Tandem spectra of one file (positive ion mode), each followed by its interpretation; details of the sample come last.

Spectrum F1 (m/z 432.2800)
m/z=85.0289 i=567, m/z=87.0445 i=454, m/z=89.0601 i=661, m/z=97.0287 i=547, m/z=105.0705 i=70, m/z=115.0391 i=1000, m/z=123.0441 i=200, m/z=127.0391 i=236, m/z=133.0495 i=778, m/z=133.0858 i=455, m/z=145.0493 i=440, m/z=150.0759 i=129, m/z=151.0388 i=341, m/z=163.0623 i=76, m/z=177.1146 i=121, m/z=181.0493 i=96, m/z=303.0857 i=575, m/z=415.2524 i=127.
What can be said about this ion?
Tentatively Nonaethylene glycol, OCCOCCOCCOCCOCCOCCOCCOCCOCCO (C18H38O10, [M+NH4]+). Likely class: Organooxygen compounds. Estimated probability 0.68. Observed at 137 s.
Ranked candidates for C18H38O10 [M+NH4]+: 0.68 Nonaethylene glycol, OCCOCCOCCOCCOCCOCCOCCOCCOCCO | 0.32 not listed
Peak formulas, by exact mass: 85.0289: C4H5O2+ | 87.0445: C4H7O2+ | 89.0601: C4H9O2+ | 97.0287: C5H5O2+ | 105.0705: C8H9+ | 115.0391: C5H7O3+ | 123.0441: C7H7O2+ | 127.0391: C6H7O3+ | 133.0495: C5H9O4+ | 145.0493: C6H9O4+ | 150.0759: C5H12NO4+ | 151.0388: C8H7O3+ | 177.1146: C11H15NO+• | 181.0493: C9H9O4+ | 415.2524: C18H39O10+ (NH3 lost)

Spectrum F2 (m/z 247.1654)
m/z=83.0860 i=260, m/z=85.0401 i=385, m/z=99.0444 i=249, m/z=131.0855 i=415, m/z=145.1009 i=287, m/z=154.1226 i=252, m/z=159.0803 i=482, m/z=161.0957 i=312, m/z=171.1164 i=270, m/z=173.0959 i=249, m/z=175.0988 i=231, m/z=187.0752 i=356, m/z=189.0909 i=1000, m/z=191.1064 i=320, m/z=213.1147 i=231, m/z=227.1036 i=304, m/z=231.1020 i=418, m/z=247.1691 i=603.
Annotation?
Low-mass fragments fit 154.1226 C9H16NO+, 99.0444 C5H7O2+, 85.0401 C3H5N2O+, 83.0860 C6H11+. No confident formula. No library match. Observed at 137 s.

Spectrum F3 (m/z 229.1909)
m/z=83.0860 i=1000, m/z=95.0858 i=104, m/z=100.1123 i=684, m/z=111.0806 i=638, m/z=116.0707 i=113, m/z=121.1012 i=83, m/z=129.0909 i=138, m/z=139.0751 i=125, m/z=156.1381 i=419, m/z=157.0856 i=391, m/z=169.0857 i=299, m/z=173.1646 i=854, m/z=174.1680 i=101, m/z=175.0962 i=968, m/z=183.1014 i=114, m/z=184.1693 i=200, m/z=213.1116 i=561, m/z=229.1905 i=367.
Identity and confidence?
Tentatively N-[6-(propanoylamino)hexyl]propanamide, CCC(=O)NCCCCCCNC(=O)CC or a related isomer (C12H24N2O2, [M+H]+). Likely class: Carboxylic acids and derivatives. Estimated probability 0.50. Observed at 138 s.
Ranked candidates for C12H24N2O2 [M+H]+: 0.35 N-[6-(propanoylamino)hexyl]propanamide, CCC(=O)NCCCCCCNC(=O)CC | 0.65 not listed
Peak formulas, by exact mass: 83.0860: C6H11+ (C6H14N2O2 lost) | 95.0858: C7H11+ (C5H14N2O2 lost) | 100.1123: C6H14N+ (C6H11NO2 lost) | 111.0806: C7H11O+ (C5H14N2O lost) | 116.0707: C5H10NO2+ (C7H15N lost) | 121.1012: C9H13+ (C3H12N2O2 lost) | 129.0909: C7H13O2+ (C5H12N2 lost) | 156.1381: C9H18NO+ (C3H7NO lost) | 173.1646: C9H21N2O+ (C3H4O lost) | 184.1693: C11H22NO+ (CH3NO lost) | 229.1905: C12H25N2O2+ (precursor)

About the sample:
Source given for the study: environmental samples
Acquired on: Q Exactive
Preparation in this study: Surfaces swabbed with prewashed 50% ethanol swabs; extracts analyzed by LC-MS/MS on a Q Exactive in data-dependent mode.
Sample: extract: 50% ethanol swab; material: surface swab; setting: roommates apartment
Study: MS Human Habitat Group 4
Accession: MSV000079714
